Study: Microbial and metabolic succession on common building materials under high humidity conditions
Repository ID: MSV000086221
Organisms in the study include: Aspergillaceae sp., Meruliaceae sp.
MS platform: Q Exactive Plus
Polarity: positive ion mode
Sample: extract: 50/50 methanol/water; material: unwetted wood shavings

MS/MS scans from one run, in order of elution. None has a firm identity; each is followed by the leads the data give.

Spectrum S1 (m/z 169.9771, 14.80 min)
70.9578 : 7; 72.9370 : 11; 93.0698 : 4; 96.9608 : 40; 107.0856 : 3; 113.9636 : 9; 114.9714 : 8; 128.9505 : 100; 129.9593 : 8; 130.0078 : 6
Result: Probably not a sample metabolite as such: iron adduct ion, FeC4H6N2O2+.

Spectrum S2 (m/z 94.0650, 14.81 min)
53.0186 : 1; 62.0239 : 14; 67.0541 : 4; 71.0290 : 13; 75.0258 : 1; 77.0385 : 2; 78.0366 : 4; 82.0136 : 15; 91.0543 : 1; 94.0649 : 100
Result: Tentative composition C6H8N+. The call may need more than this one scan.

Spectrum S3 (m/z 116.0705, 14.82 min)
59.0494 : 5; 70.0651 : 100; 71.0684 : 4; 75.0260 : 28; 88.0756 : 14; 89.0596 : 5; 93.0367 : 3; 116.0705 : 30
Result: [M+H]+ of C5H9NO2; a weak lead is Proline, O=C(O)C1CCCN1 or something close to it.
Peaks: 59.0494: C3H7O+ (loss of C2H3NO); 70.0651: C4H8N+ (loss of CH2O2); 88.0756: C4H10NO+ (loss of CO); 89.0596: C4H9O2+ (loss of HCN); 116.0705: C5H10NO2+ (precursor)
Chance of each structure for C5H9NO2 [M+H]+: Proline, O=C(O)C1CCCN1 0.34; none of these 0.66

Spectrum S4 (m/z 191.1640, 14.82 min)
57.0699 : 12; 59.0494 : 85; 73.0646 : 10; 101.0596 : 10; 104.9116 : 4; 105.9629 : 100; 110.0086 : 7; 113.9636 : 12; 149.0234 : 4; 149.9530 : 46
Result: Likely formula C10H22O3 ([M+H]+, ion C10H23O3+). Some main peaks are unassigned, so the spectrum may be mixed.

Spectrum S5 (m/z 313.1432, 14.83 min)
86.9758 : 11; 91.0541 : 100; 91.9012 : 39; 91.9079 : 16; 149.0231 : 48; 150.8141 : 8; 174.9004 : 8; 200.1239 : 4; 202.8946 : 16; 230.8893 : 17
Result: [M+H]+ of C19H20O4; probably Benzyl butyl phthalate, CCCCOC(=O)c1ccccc1C(=O)OCc1ccccc1 or a near isomer. Likely class: Benzene and substituted derivatives. This scan alone may not settle the call.
Peaks: 91.0541: C7H7+; 149.0231: C8H5O3+
Chance of each structure for C19H20O4 [M+H]+: Benzyl butyl phthalate, CCCCOC(=O)c1ccccc1C(=O)OCc1ccccc1 0.88; none of these 0.12

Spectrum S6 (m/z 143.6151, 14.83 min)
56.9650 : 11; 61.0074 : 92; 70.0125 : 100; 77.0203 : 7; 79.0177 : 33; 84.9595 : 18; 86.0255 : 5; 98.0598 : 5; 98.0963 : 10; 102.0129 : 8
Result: No formula scored well. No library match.

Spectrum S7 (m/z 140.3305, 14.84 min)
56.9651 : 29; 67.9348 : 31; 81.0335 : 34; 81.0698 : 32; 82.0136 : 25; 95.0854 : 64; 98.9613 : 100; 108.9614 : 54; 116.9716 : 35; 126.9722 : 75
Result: No formula scored well. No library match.

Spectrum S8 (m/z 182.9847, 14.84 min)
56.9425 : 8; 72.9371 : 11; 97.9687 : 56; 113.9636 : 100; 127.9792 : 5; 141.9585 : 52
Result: Reads as inorganic or metal-containing ion.

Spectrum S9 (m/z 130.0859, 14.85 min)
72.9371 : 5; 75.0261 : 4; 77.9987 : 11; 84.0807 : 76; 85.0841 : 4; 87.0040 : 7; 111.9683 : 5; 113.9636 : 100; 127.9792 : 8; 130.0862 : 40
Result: Likely formula C6H11NO2 ([M+H]+, ion C6H12NO2+).

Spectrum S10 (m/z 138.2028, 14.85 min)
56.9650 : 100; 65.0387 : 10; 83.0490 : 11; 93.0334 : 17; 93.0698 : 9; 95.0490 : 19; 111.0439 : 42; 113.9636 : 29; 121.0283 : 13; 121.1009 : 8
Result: No formula scored well. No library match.

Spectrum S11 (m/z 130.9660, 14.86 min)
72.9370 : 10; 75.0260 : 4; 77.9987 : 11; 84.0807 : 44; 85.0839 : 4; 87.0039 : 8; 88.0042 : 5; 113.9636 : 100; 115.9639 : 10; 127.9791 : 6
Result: Probably not a sample metabolite as such: iron adduct ion, FeC2H5NO2+.

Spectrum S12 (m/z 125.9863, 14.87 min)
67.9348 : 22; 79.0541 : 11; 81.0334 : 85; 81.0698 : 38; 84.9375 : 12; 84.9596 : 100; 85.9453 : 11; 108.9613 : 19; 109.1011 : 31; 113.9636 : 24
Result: No formula scored well. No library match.

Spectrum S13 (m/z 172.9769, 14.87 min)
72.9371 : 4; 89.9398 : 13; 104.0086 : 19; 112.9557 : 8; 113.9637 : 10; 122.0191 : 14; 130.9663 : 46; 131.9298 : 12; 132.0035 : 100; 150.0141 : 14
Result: Reads as inorganic or metal-containing ion.

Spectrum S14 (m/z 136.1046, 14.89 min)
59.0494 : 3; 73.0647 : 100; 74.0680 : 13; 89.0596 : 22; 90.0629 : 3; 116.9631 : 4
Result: [M+H]+ of C6H14O3, probably 2-(2-Ethoxyethoxy)ethanol, CCOCCOCCO. Likely class: Organooxygen compounds. The selected precursor is its M+1 isotope peak.

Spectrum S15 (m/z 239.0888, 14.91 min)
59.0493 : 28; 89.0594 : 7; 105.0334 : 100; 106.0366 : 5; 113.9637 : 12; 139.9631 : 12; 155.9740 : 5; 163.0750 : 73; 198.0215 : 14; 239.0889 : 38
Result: Tentatively Lactone G (AA-DEG), O=C1CCCCC(=O)OCCOCCO1 (C10H16O5, [M+Na]+). This ion alone may not settle the call.
Peaks: 59.0493: C3H7O+; 89.0594: C4H9O2+; 105.0334: C7H5O+; 163.0750: C10H11O2+ (loss of H5NaO3); 239.0889: C10H16NaO5+ (precursor)

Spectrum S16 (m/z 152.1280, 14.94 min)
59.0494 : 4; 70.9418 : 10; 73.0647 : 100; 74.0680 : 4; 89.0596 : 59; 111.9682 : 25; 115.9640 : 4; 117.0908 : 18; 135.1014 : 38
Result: [M+NH4]+ of C6H14O3; a weak lead is 2-(2-Ethoxyethoxy)ethanol, CCOCCOCCO or something close to it. Likely class: Organooxygen compounds.
Peaks: 73.0647: C4H9O+ (loss of C2H9NO2); 89.0596: C4H9O2+ (loss of C2H9NO); 117.0908: C6H13O2+ (loss of H2O + NH3); 135.1014: C6H15O3+ (loss of NH3)
Chance of each structure for C6H14O3 [M+NH4]+: 2-(2-Ethoxyethoxy)ethanol, CCOCCOCCO 0.38; none of these 0.62

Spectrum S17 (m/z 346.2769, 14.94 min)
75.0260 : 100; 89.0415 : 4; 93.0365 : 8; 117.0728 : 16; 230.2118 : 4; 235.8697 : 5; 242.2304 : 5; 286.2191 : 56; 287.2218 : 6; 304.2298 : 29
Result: Losses from the precursor: C3H6 to 304.2298. Candidate ion formulas, none certain: C19H40NO2S+ (75% of fragment height). Top candidate: [M+H]+ of C19H39NO2S. Under C19H40NO2S+: main product ions: 304.2298 C16H34NO2S+, 286.2191 C16H32NOS+, 230.2118 C13H28NO2+, 117.0728 C6H13S+, 93.0365 C3H9OS+, 89.0415 C4H9S+, 75.0260 C3H7S+. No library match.

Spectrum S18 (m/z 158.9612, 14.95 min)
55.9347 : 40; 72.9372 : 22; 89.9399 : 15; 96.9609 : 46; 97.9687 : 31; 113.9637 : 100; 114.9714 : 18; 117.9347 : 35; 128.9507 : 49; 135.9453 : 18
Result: Reads as inorganic or metal-containing ion.

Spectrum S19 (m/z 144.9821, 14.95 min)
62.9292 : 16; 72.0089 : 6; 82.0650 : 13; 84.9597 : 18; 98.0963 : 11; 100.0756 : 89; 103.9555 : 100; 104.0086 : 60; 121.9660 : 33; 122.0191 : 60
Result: Probably not a sample metabolite as such: iron adduct ion, FeC3H7NO2+. This scan alone may not settle the call.

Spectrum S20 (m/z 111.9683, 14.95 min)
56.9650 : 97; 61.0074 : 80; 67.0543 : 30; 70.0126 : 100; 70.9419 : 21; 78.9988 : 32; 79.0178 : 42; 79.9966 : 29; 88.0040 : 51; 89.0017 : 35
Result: No formula scored well. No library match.

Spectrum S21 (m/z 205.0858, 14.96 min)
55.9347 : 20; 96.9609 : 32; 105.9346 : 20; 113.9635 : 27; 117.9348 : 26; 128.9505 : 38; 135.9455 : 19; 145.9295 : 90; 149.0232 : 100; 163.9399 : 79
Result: Tentatively Monobutyl phthalate, CCCCOC(=O)c1ccccc1C(=O)O (C12H14O4, [M+H-H2O]+). Some main peaks are unassigned, so the spectrum may be mixed.

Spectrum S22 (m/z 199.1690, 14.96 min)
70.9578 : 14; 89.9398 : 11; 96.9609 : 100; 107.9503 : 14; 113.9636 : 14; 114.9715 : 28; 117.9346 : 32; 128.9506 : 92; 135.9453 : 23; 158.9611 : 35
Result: Tentative composition C12H23O2+. Some main peaks are unassigned, so the spectrum may be mixed.

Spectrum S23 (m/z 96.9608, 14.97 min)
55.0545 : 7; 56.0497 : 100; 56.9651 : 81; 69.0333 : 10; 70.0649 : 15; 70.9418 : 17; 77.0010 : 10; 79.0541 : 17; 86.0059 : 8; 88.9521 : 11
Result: No formula scored well. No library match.

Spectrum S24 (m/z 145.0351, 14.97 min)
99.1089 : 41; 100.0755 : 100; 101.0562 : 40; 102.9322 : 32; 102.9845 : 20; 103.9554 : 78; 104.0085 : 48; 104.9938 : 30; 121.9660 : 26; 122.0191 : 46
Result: No formula scored well. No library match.

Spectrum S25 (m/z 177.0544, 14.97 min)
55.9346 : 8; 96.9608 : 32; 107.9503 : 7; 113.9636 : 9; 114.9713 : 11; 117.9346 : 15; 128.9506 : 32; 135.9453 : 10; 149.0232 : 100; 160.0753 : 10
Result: Tentatively Monoethyl phthalate, CCOC(=O)c1ccccc1C(=O)O (C10H10O4, [M+H-H2O]+). Some main peaks are unassigned, so the spectrum may be mixed.

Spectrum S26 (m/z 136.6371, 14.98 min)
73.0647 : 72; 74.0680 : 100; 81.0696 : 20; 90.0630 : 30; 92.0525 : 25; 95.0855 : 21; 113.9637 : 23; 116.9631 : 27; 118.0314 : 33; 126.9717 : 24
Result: No formula scored well. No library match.

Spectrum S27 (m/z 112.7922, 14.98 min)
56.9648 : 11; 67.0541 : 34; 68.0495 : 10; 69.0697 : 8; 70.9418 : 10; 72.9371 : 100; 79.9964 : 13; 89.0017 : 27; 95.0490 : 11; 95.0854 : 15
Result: No formula scored well. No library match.

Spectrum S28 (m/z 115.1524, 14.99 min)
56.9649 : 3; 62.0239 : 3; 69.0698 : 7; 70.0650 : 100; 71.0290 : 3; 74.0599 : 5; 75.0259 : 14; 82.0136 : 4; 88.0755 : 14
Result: No formula scored well. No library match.

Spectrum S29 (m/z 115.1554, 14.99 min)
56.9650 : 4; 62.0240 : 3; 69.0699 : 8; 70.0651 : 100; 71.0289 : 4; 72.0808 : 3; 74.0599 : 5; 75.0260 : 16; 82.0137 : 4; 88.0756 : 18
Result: No formula scored well. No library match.

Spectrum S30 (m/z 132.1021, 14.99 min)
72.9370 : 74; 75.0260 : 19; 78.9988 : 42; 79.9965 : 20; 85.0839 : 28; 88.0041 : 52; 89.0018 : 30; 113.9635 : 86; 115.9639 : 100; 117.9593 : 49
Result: Tentative composition C6H14NO2+. The call may need more than this one scan. Some main peaks are unassigned, so the spectrum may be mixed.

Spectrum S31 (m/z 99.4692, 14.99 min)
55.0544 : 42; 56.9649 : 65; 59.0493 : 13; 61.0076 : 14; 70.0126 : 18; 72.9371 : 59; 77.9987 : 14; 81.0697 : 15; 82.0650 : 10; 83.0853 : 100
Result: No formula scored well. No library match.

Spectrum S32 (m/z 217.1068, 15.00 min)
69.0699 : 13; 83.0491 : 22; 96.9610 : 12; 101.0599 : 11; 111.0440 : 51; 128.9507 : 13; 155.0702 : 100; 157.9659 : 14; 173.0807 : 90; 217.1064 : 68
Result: [M+H]+ of C10H16O5; a weak lead is Lactone G (AA-DEG), O=C1CCCCC(=O)OCCOCCO1 or something close to it.
Peaks: 69.0699: C5H9+; 83.0491: C5H7O+; 101.0599: C5H9O2+; 111.0440: C6H7O2+; 155.0702: C8H11O3+ (loss of C2H6O2); 173.0807: C8H13O4+ (loss of C2H4O); 217.1064: C10H17O5+ (precursor)
Chance of each structure: Lactone G (AA-DEG), O=C1CCCCC(=O)OCCOCCO1 as [M+H]+ 0.32; bis(2-hydroxyethyl) hexanedioate, O=C(CCCCC(=O)OCCO)OCCO as [M+H-H2O]+ 0.07; 6-[2-(2-hydroxyethoxy)ethoxy]-6-oxohexanoic acid, O=C(O)CCCCC(=O)OCCOCCO as [M+H-H2O]+ 0.06; none of these 0.55
